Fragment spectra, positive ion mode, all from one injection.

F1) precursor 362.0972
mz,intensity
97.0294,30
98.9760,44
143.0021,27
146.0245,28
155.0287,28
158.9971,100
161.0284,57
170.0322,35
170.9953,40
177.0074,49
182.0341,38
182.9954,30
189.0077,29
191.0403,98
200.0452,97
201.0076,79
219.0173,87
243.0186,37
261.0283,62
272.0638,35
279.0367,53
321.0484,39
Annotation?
Mass differences fit C6H10O5 to 200.0452, C6H12O6 to 182.0341. No confident formula. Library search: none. RT 0.6 min.

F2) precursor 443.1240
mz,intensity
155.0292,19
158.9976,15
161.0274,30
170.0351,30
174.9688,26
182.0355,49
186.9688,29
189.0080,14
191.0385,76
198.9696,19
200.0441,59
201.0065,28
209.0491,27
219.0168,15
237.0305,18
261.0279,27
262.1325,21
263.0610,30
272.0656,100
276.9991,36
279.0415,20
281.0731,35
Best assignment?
Likely metal adduct ion. RT 0.7 min.

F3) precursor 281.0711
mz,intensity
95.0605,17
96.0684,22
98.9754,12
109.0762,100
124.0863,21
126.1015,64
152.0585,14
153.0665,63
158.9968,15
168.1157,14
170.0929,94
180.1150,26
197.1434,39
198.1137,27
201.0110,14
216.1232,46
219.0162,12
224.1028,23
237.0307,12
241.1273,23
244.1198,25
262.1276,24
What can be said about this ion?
Low-mass fragments fit 124.0863 C6H10N3+, 109.0762 C6H9N2+, 95.0605 C5H7N2+. No confident formula. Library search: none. RT 0.7 min.

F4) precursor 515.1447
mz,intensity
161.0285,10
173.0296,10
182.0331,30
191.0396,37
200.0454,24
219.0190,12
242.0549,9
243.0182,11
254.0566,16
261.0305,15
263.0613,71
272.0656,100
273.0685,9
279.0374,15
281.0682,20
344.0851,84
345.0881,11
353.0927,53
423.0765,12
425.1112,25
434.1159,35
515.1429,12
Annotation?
Likely metal adduct ion. RT 0.8 min.

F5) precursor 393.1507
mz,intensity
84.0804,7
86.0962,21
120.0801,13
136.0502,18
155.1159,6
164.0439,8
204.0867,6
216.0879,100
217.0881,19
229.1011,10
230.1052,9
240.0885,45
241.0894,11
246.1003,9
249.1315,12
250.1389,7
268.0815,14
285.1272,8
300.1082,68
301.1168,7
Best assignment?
[M+H]+ of C16H20N6O6; best candidate, uncertain: COC(=O)NC(C(=O)OC)C(O)Cc1c(C)nc2n(C)c3nc[nH]c3c(=O)n12. RT 3.7 min.
Peak assignments: 84.0804 C5H10N+; 86.0962 C5H12N+; 120.0801 C8H10N+; 136.0502 C6H6N3O+; 204.0867 C8H14NO5+; 240.0885 C12H10N5O+; 268.0815 C12H14NO6+; 300.1082 C14H14N5O3+ (C2H7NO3 lost)
Possible structures for C16H20N6O6 [M+H]+ (probability): COC(=O)NC(C(=O)OC)C(O)Cc1c(C)nc2n(C)c3nc[nH]c3c(=O)n12: 63%; COC(=O)NC(CC(O)c1c(C)nc2n(C)c3nc[nH]c3c(=O)n12)C(=O)OC (in silico): 3%; other: 34%

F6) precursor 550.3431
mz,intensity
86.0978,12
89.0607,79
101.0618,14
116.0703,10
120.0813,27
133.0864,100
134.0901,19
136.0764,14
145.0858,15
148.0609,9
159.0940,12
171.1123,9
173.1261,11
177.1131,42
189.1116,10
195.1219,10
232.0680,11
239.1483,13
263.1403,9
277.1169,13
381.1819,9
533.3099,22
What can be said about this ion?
Tentative composition C23H52NO13+. RT 3.8 min.
Peak assignments: 89.0607 C4H9O2+; 133.0864 C6H13O3+; 145.0858 C7H13O3+; 177.1131 C8H17O4+; 189.1116 C9H17O4+; 195.1219 C8H19O5+; 239.1483 C10H23O6+

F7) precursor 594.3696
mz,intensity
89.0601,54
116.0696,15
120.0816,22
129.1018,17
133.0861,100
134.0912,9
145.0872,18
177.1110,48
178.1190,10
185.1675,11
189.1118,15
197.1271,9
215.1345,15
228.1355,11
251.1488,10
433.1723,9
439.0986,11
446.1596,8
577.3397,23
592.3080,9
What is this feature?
Low-mass fragments fit 133.0861 C6H13O3+, 120.0816 C8H10N+, 89.0601 C4H9O2+. Often a marker: 133.0861 (polyethylene glycol unit), 120.0816 (phenylalanine immonium), 89.0601 (polyethylene glycol unit); isomers are possible. No confident formula. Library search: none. RT 3.9 min.

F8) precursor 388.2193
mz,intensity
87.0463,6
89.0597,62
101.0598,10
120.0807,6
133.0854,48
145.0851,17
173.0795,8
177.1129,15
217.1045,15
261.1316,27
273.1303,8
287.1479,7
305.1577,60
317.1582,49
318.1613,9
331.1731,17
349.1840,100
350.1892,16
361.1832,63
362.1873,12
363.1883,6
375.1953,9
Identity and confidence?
Low-mass fragments fit 120.0807 C8H10N+, 101.0598 C5H9O2+, 89.0597 C4H9O2+. Often a marker: 89.0597 (polyethylene glycol unit); isomers are possible. No confident formula. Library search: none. RT 4.1 min.

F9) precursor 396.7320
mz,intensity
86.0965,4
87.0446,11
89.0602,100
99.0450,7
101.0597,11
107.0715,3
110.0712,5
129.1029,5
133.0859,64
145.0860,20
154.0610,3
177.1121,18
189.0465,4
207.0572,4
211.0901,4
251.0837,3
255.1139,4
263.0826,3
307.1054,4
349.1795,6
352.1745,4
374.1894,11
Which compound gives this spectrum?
Low-mass fragments fit 145.0860 C7H13O3+, 110.0712 C5H8N3+, 101.0597 C5H9O2+, 99.0450 C5H7O2+, 89.0602 C4H9O2+, 87.0446 C4H7O2+. Often a marker: 89.0602 (polyethylene glycol unit); isomers are possible. No confident formula. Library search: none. RT 4.1 min.

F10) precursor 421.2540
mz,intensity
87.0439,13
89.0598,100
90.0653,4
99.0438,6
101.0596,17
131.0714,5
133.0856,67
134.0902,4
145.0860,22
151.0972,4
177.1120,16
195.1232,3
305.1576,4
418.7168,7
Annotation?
Low-mass fragments fit 145.0860 C7H13O3+, 89.0598 C4H9O2+, 87.0439 C4H7O2+. Often a marker: 89.0598 (polyethylene glycol unit); isomers are possible. Ranked ion formulas (unconfirmed): C19H37N2O8+ 0.34. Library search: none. RT 4.2 min.

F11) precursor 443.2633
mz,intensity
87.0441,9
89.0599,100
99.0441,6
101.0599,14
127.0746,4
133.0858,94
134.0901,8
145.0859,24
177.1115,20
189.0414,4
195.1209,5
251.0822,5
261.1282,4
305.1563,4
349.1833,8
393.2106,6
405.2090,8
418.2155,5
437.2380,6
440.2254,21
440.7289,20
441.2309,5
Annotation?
Ranked ion formulas (unconfirmed): C23H39O8+ 0.51. If right, neutral C23H38O8, [M+H]+. Assuming C23H39O8+: fragments: 177.1115 C8H17O4+, 145.0859 C7H13O3+, 133.0858 C6H13O3+, 101.0599 C5H9O2+, 99.0441 C5H7O2+, 89.0599 C4H9O2+, 87.0441 C4H7O2+. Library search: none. RT 4.2 min.

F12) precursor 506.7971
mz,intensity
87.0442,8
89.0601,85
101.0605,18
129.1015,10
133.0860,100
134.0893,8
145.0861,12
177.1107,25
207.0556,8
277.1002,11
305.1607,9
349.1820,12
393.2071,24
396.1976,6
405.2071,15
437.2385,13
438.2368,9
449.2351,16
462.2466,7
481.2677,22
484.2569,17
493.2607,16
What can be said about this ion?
Low-mass fragments fit 145.0861 C7H13O3+, 133.0860 C6H13O3+, 101.0605 C5H9O2+, 89.0601 C4H9O2+, 87.0442 C4H7O2+. Often a marker: 133.0860 (polyethylene glycol unit), 89.0601 (polyethylene glycol unit); isomers are possible. No confident formula. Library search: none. RT 4.3 min.

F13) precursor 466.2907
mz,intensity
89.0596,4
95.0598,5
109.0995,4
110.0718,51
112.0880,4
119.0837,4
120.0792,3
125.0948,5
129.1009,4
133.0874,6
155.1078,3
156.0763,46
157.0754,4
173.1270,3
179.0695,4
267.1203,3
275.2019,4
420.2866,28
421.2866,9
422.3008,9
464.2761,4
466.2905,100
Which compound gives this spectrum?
Tentative composition C24H40N3O6+. RT 4.3 min.
Peak assignments: 95.0598 C5H7N2+; 110.0718 C5H8N3+; 156.0763 C6H10N3O2+; 157.0754 C10H9N2+; 275.2019 C18H27O2+; 420.2866 C23H38N3O4+ (CH2O2 lost); 422.3008 C23H40N3O4+ (CO2 lost); 466.2905 precursor

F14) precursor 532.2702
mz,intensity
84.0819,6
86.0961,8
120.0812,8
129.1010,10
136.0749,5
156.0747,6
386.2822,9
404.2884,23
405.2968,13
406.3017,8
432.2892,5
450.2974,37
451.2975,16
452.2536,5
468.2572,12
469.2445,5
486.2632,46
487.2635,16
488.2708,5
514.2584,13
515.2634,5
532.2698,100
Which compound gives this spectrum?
Mass differences fit H2O to 514.2584. Low-mass fragments fit 120.0812 C8H10N+, 86.0961 C5H12N+. Often a marker: 120.0812 (phenylalanine immonium), 86.0961 (leucine or isoleucine immonium); isomers are possible. No confident formula. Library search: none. RT 4.5 min.

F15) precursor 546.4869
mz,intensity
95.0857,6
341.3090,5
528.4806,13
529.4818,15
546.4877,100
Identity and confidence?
Tentative composition C35H64NO3+. RT 7.5 min.
Peak assignments: 95.0857 C7H11+; 341.3090 C24H39N+•; 528.4806 C35H62NO2+ (H2O lost); 546.4877 precursor

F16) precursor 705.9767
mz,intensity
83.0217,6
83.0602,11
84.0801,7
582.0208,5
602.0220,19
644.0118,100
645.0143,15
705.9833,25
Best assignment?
Low-mass fragments fit 84.0801 C5H10N+, 83.0602 C4H7N2+. No confident formula. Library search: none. RT 14.0 min.

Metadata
Organism or sample type: Kyphosus
Mass spectrometer: maXis
Preparation in this study: Digesta homogenized in 50% MeOH/H2O (1:20 w/v), extracted at 4 C, dried, reconstituted with sulfadimethoxine internal standard. Kinetex polar C18 column, water/acetonitrile with 0.1% formic acid, Bruker maXis HD qToF, ESI positive, DDA.
Gut section: hindgut 3
Method: polar C18, ESI positive, DDA, maXis HD
Extract: 50% MeOH/H2O
Material: gut digesta
Title: Fishgut Samples from Kona June 2019
